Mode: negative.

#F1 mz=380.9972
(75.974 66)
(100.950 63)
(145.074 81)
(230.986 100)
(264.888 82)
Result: Likely inorganic or metal-containing ion. Estimated probability 0.65. Eluted at 1930 s. Collision energy 30.

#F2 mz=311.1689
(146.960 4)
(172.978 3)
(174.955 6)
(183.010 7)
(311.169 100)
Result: Ion formula probably C17H27O3S-. The call may need more than this one scan. Eluted at 1973 s. Collision energy 30.

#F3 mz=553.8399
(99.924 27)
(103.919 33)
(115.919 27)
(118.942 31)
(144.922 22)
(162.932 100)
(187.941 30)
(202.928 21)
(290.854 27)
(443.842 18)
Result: Likely inorganic or metal-containing ion. Estimated probability 0.80. Eluted at 1883 s. Collision energy 30.

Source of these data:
Species named by the depositors: Reticulitermes speratus
Acquired on: Q Exactive
This injection: isolate: KF_MT552; organism: Reticulitermes speratus; tissue: King food
Accession: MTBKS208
